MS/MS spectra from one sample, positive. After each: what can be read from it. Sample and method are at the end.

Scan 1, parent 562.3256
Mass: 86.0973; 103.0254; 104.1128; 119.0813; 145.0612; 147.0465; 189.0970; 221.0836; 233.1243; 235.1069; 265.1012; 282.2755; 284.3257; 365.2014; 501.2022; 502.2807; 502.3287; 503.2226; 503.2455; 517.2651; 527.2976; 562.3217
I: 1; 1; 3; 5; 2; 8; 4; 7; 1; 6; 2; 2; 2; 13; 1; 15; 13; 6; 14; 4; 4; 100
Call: Mass differences fit C2H7N to 517.2651. Small ions: 86.0973 C5H12N+. No formula scored well. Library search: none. RT 1.9 min.

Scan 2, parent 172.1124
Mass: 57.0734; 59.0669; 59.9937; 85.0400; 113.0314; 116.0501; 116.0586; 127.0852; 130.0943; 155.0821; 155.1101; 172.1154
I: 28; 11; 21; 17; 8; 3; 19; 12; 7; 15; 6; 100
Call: Small ions: 116.0501 C8H6N+. No formula scored well. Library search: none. RT 1.4 min.

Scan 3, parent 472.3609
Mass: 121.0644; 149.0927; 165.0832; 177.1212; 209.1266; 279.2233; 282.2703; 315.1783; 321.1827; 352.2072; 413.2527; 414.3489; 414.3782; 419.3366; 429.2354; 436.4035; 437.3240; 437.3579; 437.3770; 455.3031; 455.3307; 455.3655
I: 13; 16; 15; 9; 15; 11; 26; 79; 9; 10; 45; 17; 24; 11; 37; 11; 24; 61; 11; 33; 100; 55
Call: Mass differences fit H2O + NH3 to 437.3240. No formula scored well. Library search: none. RT 1.8 min.

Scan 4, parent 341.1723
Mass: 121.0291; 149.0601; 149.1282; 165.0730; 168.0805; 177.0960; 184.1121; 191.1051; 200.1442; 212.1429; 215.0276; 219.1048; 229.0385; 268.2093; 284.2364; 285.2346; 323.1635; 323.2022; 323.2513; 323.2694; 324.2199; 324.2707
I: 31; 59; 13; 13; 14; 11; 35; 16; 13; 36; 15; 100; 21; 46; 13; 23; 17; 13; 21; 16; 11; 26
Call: Tentative composition C21H25O4+. A better scan would help confirm this. RT 0.9 min.

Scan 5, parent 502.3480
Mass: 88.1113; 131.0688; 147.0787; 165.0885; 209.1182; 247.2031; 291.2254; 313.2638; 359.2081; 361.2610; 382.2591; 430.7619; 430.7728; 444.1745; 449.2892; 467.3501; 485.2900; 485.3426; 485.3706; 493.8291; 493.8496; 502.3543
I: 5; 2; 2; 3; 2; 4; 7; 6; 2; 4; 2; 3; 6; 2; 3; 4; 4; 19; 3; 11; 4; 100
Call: Small ions: 88.1113 C5H14N+. No formula scored well. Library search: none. RT 1.1 min.

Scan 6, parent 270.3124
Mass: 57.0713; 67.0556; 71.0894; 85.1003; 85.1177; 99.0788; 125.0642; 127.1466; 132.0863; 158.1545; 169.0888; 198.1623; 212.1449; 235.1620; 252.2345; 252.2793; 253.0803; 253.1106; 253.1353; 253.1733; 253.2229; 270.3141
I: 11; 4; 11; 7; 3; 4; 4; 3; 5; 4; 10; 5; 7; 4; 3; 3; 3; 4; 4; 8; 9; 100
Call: Small ions: 127.1466 C9H19+, 85.1003 C6H13+. No formula scored well. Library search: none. RT 2.2 min.

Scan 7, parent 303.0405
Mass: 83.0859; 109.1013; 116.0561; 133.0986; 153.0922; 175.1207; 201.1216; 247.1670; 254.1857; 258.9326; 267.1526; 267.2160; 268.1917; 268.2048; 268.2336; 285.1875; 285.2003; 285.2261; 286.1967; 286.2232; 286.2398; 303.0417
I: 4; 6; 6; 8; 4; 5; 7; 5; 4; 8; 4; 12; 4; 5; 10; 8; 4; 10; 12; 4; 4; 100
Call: Small ions: 83.0859 C6H11+. No formula scored well. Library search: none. RT 0.7 min.

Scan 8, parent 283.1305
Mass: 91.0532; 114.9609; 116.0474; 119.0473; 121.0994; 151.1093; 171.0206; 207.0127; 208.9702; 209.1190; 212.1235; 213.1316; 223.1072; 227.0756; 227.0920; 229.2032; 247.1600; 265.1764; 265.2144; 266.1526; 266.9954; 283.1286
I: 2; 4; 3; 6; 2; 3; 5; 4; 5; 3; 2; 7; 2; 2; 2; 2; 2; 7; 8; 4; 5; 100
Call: No formula scored well. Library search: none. RT 0.5 min.

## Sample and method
Organism or sample type: Mus musculus
Run details: treatment: high-fat diet plus streptozotocin, diet reversed to control; material: dorsal root ganglia; strain: C57BL/6; time: 24 weeks of age
Data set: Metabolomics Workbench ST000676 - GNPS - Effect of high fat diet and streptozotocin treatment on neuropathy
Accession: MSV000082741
